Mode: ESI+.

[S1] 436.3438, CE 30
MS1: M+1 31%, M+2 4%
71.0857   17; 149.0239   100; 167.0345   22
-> C26H46NO4+; most likely C26H42O4 as [M+NH4]+. No structure assigned. Confidence 0.93. It comes off at 4.4 min.
Peak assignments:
  71.0857 C5H11+
  149.0239 C8H5O3+
  167.0345 C8H7O4+
Ranked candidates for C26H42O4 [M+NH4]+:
  Dinonyl phthalate, CCCCCCCCCOC(=O)c1ccccc1C(=O)OCCCCCCCCC 0.11
  Octyl decyl phthalate, CCCCCCCCCCOC(=O)c1ccccc1C(=O)OCCCCCCCC 0.05
  1-O-heptyl 2-O-undecyl benzene-1,2-dicarboxylate, CCCCCCCCCCCOC(=O)c1ccccc1C(=O)OCCCCCCC 0.04
  bis(2-ethylheptyl) benzene-1,2-dicarboxylate, CCCCCC(CC)COC(=O)c1ccccc1C(=O)OCC(CC)CCCCC 0.03
  something else 0.77

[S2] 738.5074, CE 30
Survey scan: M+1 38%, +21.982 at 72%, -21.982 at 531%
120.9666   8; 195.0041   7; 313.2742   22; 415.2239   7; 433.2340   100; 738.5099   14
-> [M+Na]+ of C39H74NO8P; probably LNAPE 16:0/N-18:2, CCCCCC=CCC=CCCCCCCCC(=O)NCCOP(=O)(O)OCC(O)COC(=O)CCCCCCCCCCCCCCC or a near isomer. Confidence 0.75. It comes off at 4.2 min.
Peak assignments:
  195.0041 C3H9NaO6P+
  313.2742 C19H37O3+
  415.2239 C19H37NaO6P+
  433.2340 C19H39NaO7P+
  738.5099 C39H74NNaO8P+ precursor
Ranked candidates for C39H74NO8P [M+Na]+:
  LNAPE 16:0/N-18:2, CCCCCC=CCC=CCCCCCCCC(=O)NCCOP(=O)(O)OCC(O)COC(=O)CCCCCCCCCCCCCCC 0.75
  something else 0.25

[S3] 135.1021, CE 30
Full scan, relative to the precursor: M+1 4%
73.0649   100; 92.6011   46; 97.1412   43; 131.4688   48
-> Composition C6H15O3+; not identified further. A better scan would help confirm this. Some main peaks are unassigned, so the spectrum may be mixed. It comes off at 4.0 min.

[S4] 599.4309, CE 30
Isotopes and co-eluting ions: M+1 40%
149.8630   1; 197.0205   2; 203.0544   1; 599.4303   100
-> Composition C35H60NaO6+; not identified further. Another ion of the same compound would help confirm this. It comes off at 4.1 min.

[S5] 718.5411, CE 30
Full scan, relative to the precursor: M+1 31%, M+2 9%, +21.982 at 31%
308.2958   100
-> C39H77NO8P+; most likely C39H76NO8P as [M+H]+. No structure assigned. Confidence 0.82. It comes off at 4.5 min.
Peak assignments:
  308.2958 C20H38NO+
Ranked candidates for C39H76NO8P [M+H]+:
  CCCCCCC=CCCCCCCCCCC(=O)NCCOP(=O)(O)OCC(O)COC(=O)CCCCCCCCCCCCCCC 0.22
  CCCCCCCCC=CCCCCCCCC(=O)NCCOP(=O)(O)OCC(COCCCCCCCCCCC(C)C)OC(=O)CC 0.11
  CCCCCCC=CCCCCCCCCCC(=O)NCCOP(=O)(O)OCC(COCCCCCCCCCCC(C)C)OC(=O)CC 0.10
  LNAPE 16:0/N-18:1, CCCCCCCCC=CCCCCCCCC(=O)NCCOP(=O)(O)OCC(O)COC(=O)CCCCCCCCCCCCCCC 0.09
  CCCCCCCCC=CCCCCCCCC(=O)NCCOP(=O)(O)OCC(COCCCCCCCCCCCCCC)OC(C)=O 0.08
  something else 0.40

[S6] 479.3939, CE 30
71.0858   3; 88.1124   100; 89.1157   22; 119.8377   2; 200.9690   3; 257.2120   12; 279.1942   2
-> Composition C29H52NO4+; not identified further. What was isolated is the M+1 isotope of that ion. Confidence 0.91. The spectrum may be mixed. It comes off at 4.4 min.

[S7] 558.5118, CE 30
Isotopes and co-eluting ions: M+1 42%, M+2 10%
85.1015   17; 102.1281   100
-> Best ion formula, uncertain: C33H68NO5+. A better scan would help confirm this. Confidence 0.82. It comes off at 4.3 min.
Peak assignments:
  85.1015 C6H13+

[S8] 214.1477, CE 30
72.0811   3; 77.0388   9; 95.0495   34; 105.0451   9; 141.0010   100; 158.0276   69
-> Unknown. The spectrum may be mixed. It comes off at 4.5 min.

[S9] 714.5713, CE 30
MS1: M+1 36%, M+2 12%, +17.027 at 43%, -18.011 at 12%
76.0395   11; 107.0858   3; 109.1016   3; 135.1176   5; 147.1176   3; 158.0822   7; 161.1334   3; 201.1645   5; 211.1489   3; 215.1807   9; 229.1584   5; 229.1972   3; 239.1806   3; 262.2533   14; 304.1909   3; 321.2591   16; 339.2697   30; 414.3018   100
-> C44H76NO6+; most likely C44H75NO6 as [M+H]+. No structure assigned. Confidence 0.81. It comes off at 4.6 min.
Peak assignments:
  76.0395 C2H6NO2+
  135.1176 C10H15+
  158.0822 C7H12NO3+
  201.1645 C15H21+
  215.1807 C16H23+
  262.2533 C18H32N+
  321.2591 C24H33+
  339.2697 C24H35O+
  414.3018 C26H40NO3+
Ranked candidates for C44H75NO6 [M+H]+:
  CCCCCCCCC=CCCCCCCCC(=O)OC1CCC2(C)C(CCC3C2CC(O)C2(C)C(C(C)CCC(=O)NCC(=O)O)CCC32)C1 (in silico) 0.12
  CCCCCCCCC=CCCCCCCCC(=O)OC1CC2CC(O)CCC2(C)C2CCC3(C)C(C(C)CCC(=O)NCC(=O)O)CCC3C12 (in silico) 0.04
  something else 0.84

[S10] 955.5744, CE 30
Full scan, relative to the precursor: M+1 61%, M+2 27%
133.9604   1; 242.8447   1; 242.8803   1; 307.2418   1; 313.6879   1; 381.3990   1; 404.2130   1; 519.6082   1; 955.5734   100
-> Best ion formula, uncertain: C56H84KO10+. Another ion of the same compound would help confirm this. It comes off at 4.0 min.

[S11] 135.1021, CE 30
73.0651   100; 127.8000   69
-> C6H15O3+; most likely C6H14O3 as [M+H]+. No structure assigned. A better scan would help confirm this. Confidence 0.77. It comes off at 4.4 min.
Peak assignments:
  73.0651 C4H9O+ (C2H6O2 lost)
Ranked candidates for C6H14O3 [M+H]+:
  2-(2-Ethoxyethoxy)ethanol, CCOCCOCCO 0.24
  something else 0.76

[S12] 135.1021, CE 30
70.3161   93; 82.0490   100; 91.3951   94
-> Composition C6H15O3+; not identified further. A better scan would help confirm this. Some main peaks are unassigned, so the spectrum may be mixed. It comes off at 4.5 min.

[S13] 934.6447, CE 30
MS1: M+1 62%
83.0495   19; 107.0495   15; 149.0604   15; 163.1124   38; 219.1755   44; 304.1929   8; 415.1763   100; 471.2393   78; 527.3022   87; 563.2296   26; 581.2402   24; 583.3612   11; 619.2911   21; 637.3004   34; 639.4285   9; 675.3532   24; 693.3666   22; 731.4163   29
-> [M+NH4]+ of C56H84O10, probably CC(C)(C)c1cc(CCC(=O)OCC(CO)(COC(=O)CCc2cc(C(C)(C)C)c(O)c(C(C)(C)C)c2)COC(=O)CCc2cc(C(C)(C)C)c(O)c(C(C)(C)C)c2)cc(C(C)(C)C)c1O. Confidence 0.74. It comes off at 4.0 min.
Peak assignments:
  83.0495 C5H7O+
  107.0495 C7H7O+ hydroxybenzyl
  149.0604 C9H9O2+
  163.1124 C11H15O+
  219.1755 C15H23O+ from *Cc1cc(C(C)(C)C)c(O)c(C(C)(C)C)c1
  415.1763 C23H27O7+
  471.2393 C27H35O7+
  527.3022 C31H43O7+
  581.2402 C32H37O10+
  639.4285 C39H59O7+
  693.3666 C40H53O10+
Ranked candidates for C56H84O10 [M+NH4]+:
  CC(C)(C)c1cc(CCC(=O)OCC(CO)(COC(=O)CCc2cc(C(C)(C)C)c(O)c(C(C)(C)C)c2)COC(=O)CCc2cc(C(C)(C)C)c(O)c(C(C)(C)C)c2)cc(C(C)(C)C)c1O 0.74
  something else 0.26

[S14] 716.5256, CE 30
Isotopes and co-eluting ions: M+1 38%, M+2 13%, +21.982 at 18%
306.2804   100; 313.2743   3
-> Tentatively the lipid PE 34:2 (C39H74NO8P, [M+H]+). Confidence 0.68. It comes off at 4.2 min.
Peak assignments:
  306.2804 C20H36NO+

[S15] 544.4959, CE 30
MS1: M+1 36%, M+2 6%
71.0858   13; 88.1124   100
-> Best ion formula, uncertain: C32H66NO5+. Confidence 0.82. It comes off at 4.3 min.
Peak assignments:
  71.0858 C5H11+
  88.1124 C5H14N+

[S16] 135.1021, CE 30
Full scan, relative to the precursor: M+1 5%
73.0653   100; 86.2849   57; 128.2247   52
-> Composition C6H15O3+; not identified further. A better scan would help confirm this. It comes off at 4.3 min.

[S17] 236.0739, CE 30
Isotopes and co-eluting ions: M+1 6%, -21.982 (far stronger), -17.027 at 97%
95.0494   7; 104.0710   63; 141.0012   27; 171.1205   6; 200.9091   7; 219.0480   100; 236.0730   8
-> Neutral losses: NH3 to 219.0480. Small ions: 104.0710 C4H10NO2+, 95.0494 C6H7O+. It comes off at 4.4 min.

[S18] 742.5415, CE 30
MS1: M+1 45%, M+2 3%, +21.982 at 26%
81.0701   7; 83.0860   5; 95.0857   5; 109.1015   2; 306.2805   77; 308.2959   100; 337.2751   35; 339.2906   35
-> [M+H]+ of C41H76NO8P; a weak lead is LNAPE 18:1/N-18:2, CCCCCC=CCC=CCCCCCCCC(=O)NCCOP(=O)(O)OCC(O)COC(=O)CCCCCCCC=CCCCCCCCC or something close to it. Confidence 0.54. It comes off at 4.2 min.
Peak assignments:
  81.0701 C6H9+
  83.0860 C6H11+
  95.0857 C7H11+
  306.2805 C20H36NO+
  308.2959 C20H38NO+
  337.2751 C21H37O3+
  339.2906 C21H39O3+
Ranked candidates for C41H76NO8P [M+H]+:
  LNAPE 18:1/N-18:2, CCCCCC=CCC=CCCCCCCCC(=O)NCCOP(=O)(O)OCC(O)COC(=O)CCCCCCCC=CCCCCCCCC 0.54
  something else 0.46

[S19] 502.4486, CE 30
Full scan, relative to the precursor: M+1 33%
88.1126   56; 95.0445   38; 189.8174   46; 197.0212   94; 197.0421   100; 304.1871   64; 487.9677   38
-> Best ion formula, uncertain: C29H60NO5+. A better scan would help confirm this. Some main peaks are unassigned, so the spectrum may be mixed. It comes off at 4.4 min.

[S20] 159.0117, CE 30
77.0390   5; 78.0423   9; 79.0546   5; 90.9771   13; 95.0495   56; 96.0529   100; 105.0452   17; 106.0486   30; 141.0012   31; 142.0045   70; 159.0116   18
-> Composition C6H7O3S+; not identified further. Some main peaks are unassigned, so the spectrum may be mixed. The spectrum may be mixed. It comes off at 4.2 min.

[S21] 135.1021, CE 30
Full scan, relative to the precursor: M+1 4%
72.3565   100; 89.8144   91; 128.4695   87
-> Composition C6H15O3+; not identified further. A better scan would help confirm this. Some main peaks are unassigned, so the spectrum may be mixed. It comes off at 4.1 min.

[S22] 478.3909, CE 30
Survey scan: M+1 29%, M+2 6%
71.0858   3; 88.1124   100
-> Best ion formula, uncertain: C29H52NO4+. Confidence 0.81. It comes off at 4.4 min.
Peak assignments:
  88.1124 C5H14N+

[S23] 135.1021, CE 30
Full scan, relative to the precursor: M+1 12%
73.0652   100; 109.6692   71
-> C6H15O3+; most likely C6H14O3 as [M+H]+. No structure assigned. A better scan would help confirm this. Confidence 0.72. It comes off at 4.1 min.
Peak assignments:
  73.0652 C4H9O+ (C2H6O2 lost)
Ranked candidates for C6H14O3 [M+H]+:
  2-(2-Ethoxyethoxy)ethanol, CCOCCOCCO 0.28
  1-methoxy-2-(methoxymethoxy)propane, COCOC(C)COC 0.06
  something else 0.66

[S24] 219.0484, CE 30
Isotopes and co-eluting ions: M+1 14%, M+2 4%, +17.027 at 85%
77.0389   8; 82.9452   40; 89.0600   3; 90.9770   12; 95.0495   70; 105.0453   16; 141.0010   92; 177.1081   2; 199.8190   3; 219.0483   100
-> [M+H]+ of C12H10O2S, probably Diphenylsulfone, O=S(=O)(c1ccccc1)c1ccccc1. Confidence 0.87. It comes off at 4.3 min.
Peak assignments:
  77.0389 C6H5+ phenyl
  95.0495 C6H7O+
  141.0010 C6H5O2S+ from *S(=O)(=O)c1ccccc1
  219.0483 C12H11O2S+ precursor
Ranked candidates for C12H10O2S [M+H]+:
  Diphenylsulfone, O=S(=O)(c1ccccc1)c1ccccc1 0.87
  something else 0.13

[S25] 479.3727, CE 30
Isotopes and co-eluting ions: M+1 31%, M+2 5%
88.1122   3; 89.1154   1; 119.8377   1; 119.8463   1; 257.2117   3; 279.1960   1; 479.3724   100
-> Composition C27H52NaO5+; not identified further. Another ion of the same compound would help confirm this. It comes off at 4.3 min.

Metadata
Organism or sample type: Homo sapiens
Mass spectrometer: Thermo Q Exactive Plus Orbitrap
Material: jejunum lumen supernatant
Method: CSH, positive mode
Time: time point 14
Sample: factor: Time point 14
Study: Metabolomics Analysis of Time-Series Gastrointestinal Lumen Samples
